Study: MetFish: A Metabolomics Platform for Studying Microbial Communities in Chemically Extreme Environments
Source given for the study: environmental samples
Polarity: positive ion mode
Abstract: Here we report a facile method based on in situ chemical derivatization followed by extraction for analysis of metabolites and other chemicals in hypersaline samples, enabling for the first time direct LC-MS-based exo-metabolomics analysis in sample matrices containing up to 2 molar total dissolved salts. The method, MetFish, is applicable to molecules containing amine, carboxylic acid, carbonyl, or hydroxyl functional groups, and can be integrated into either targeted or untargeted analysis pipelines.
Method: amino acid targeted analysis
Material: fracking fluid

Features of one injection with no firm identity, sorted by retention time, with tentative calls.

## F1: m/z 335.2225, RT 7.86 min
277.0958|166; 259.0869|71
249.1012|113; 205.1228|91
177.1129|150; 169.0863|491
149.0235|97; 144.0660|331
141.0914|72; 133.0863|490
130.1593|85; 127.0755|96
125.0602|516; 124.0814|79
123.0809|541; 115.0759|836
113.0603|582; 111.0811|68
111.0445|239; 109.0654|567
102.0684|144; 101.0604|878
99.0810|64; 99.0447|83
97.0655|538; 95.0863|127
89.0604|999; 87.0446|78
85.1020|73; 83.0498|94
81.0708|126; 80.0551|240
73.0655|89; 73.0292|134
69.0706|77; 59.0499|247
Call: Likely formula C20H30O4 ([M+H]+, ion C20H31O4+).
Fragment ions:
  59.0499 C3H7O+
  69.0706 C5H9+
  73.0292 C3H5O2+
  73.0655 C4H9O+
  81.0708 C6H9+
  83.0498 C5H7O+
  85.1020 C6H13+
  87.0446 C4H7O2+
  95.0863 C7H11+
  97.0655 C6H9O+
  99.0447 C5H7O2+
  99.0810 C6H11O+
  101.0604 C5H9O2+
  109.0654 C7H9O+
  111.0445 C6H7O2+
  111.0811 C7H11O+
  113.0603 C6H9O2+
  115.0759 C6H11O2+
  123.0809 C8H11O+
  125.0602 C7H9O2+
  127.0755 C7H11O2+
  141.0914 C8H13O2+
  149.0235 C8H5O3+
  169.0863 C9H13O3+
  205.1228 C13H17O2+

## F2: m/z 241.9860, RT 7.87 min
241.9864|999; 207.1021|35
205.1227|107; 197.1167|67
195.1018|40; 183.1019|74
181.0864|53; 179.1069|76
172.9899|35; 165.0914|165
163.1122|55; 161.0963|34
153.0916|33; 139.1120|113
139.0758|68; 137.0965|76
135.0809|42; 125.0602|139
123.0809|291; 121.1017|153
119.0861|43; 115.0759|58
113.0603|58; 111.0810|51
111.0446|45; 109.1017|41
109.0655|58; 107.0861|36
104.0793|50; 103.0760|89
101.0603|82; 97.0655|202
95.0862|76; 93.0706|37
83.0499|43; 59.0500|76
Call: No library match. No formula scored well.

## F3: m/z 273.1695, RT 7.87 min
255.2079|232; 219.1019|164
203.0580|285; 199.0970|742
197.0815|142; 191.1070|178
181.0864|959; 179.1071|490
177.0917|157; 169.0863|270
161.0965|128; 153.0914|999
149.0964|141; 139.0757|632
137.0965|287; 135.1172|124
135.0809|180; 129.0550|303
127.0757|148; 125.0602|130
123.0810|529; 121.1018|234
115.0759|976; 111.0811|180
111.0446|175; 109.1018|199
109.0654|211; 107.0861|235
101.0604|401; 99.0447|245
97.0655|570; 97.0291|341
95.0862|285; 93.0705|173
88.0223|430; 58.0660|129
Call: Best ion formula, uncertain: C14H25O5+. This ion alone may not settle the call.
Fragment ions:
  93.0705 C7H9+
  95.0862 C7H11+
  97.0291 C5H5O2+
  97.0655 C6H9O+
  99.0447 C5H7O2+
  101.0604 C5H9O2+
  107.0861 C8H11+
  109.0654 C7H9O+
  109.1018 C8H13+
  111.0446 C6H7O2+
  111.0811 C7H11O+
  115.0759 C6H11O2+
  121.1018 C9H13+
  123.0810 C8H11O+
  125.0602 C7H9O2+
  127.0757 C7H11O2+
  129.0550 C6H9O3+
  135.0809 C9H11O+
  135.1172 C10H15+
  137.0965 C9H13O+
  139.0757 C8H11O2+
  149.0964 C10H13O+
  153.0914 C9H13O2+
  161.0965 C11H13O+
  169.0863 C9H13O3+
  177.0917 C11H13O2+
  179.1071 C11H15O2+
  191.1070 C12H15O2+
  199.0970 C10H15O4+

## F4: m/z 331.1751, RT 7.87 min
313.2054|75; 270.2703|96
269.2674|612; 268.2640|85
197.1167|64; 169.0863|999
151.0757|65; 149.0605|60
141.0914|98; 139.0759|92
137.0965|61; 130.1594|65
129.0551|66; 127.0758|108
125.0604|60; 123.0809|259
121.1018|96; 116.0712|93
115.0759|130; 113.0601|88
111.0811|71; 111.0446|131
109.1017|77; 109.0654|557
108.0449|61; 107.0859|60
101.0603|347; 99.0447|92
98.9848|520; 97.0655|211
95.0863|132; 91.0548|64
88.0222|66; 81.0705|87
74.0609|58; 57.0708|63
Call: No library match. No formula scored well. Low-mass fragments fit 130.1594 C8H20N+, 129.0551 C6H9O3+, 127.0758 C7H11O2+, 125.0604 C7H9O2+, 123.0809 C8H11O+, 121.1018 C9H13+, 116.0712 C5H10NO2+, 115.0759 C6H11O2+, 113.0601 C6H9O2+, 111.0811 C7H11O+, 111.0446 C6H7O2+, 109.1017 C8H13+, 109.0654 C7H9O+, 108.0449 C6H6NO+, 107.0859 C8H11+, 101.0603 C5H9O2+, 99.0447 C5H7O2+, 97.0655 C6H9O+, 95.0863 C7H11+, 91.0548 C7H7+, 81.0705 C6H9+, 74.0609 C3H8NO+, 57.0708 C4H9+.

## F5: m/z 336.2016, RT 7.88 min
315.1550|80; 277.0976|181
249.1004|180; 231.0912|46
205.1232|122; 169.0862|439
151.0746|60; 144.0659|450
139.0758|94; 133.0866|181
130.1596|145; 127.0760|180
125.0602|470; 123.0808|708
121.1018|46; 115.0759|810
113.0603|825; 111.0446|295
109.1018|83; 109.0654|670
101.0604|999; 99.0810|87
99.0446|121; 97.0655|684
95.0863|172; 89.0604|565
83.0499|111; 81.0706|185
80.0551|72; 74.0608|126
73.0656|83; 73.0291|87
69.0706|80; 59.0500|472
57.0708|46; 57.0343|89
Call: Best ion formula, uncertain: C15H30NO7+.
Fragment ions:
  57.0343 C3H5O+
  57.0708 C4H9+
  59.0500 C3H7O+
  69.0706 C5H9+
  73.0291 C3H5O2+
  73.0656 C4H9O+
  81.0706 C6H9+
  83.0499 C5H7O+
  89.0604 C4H9O2+
  95.0863 C7H11+
  97.0655 C6H9O+
  99.0446 C5H7O2+
  99.0810 C6H11O+
  101.0604 C5H9O2+
  109.0654 C7H9O+
  109.1018 C8H13+
  111.0446 C6H7O2+
  113.0603 C6H9O2+
  115.0759 C6H11O2+
  121.1018 C9H13+
  123.0808 C8H11O+
  125.0602 C7H9O2+
  127.0760 C7H11O2+
  133.0866 C6H13O3+
  139.0758 C8H11O2+
  169.0862 C9H13O3+
  205.1232 C13H17O2+

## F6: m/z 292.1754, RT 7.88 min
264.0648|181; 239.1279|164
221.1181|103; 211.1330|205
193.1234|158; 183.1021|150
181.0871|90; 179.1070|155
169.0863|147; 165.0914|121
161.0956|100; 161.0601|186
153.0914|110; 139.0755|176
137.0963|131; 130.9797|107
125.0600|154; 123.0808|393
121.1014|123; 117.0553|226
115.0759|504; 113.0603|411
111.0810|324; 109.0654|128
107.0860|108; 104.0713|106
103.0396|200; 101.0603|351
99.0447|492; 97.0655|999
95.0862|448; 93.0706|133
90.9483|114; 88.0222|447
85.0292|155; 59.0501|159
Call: Best ion formula, uncertain: C13H26NO6+.
Fragment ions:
  59.0501 C3H7O+
  85.0292 C4H5O2+
  93.0706 C7H9+
  95.0862 C7H11+
  97.0655 C6H9O+
  99.0447 C5H7O2+
  101.0603 C5H9O2+
  103.0396 C4H7O3+
  107.0860 C8H11+
  109.0654 C7H9O+
  111.0810 C7H11O+
  113.0603 C6H9O2+
  115.0759 C6H11O2+
  117.0553 C5H9O3+
  121.1014 C9H13+
  123.0808 C8H11O+
  125.0600 C7H9O2+
  137.0963 C9H13O+
  139.0755 C8H11O2+
  153.0914 C9H13O2+
  161.0601 C10H9O2+
  165.0914 C10H13O2+
  179.1070 C11H15O2+
  181.0871 C10H13O3+
  183.1021 C10H15O3+
  193.1234 C12H17O2+
  211.1330 C12H19O3+
  221.1181 C13H17O3+

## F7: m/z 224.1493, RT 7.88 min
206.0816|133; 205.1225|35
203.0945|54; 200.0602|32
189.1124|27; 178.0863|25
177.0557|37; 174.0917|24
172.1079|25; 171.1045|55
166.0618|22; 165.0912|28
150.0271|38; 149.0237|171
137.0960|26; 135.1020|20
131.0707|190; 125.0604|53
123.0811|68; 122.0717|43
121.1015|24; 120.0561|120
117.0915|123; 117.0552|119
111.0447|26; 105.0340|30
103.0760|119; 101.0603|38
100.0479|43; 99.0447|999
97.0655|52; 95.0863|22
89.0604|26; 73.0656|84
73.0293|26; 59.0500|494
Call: Best ion formula, uncertain: C9H22NO5+.
Fragment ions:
  59.0500 C3H7O+
  73.0656 C4H9O+
  97.0655 C6H9O+
  99.0447 C5H7O2+
  103.0760 C5H11O2+
  117.0552 C5H9O3+
  117.0915 C6H13O2+
  123.0811 C8H11O+
  125.0604 C7H9O2+
  131.0707 C6H11O3+

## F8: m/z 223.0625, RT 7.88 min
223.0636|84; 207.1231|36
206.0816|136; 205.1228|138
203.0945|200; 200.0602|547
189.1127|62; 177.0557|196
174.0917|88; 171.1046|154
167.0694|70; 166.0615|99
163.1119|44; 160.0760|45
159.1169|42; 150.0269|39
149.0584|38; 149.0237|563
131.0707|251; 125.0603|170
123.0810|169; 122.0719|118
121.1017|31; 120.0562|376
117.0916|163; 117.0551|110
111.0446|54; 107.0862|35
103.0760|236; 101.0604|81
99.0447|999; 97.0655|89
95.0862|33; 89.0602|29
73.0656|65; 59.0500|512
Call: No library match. No formula scored well. Low-mass fragments fit 131.0707 C6H11O3+, 125.0603 C7H9O2+, 117.0916 C6H13O2+, 117.0551 C5H9O3+, 111.0446 C6H7O2+, 103.0760 C5H11O2+, 101.0604 C5H9O2+, 99.0447 C5H7O2+, 97.0655 C6H9O+, 73.0656 C4H9O+, 59.0500 C3H7O+.
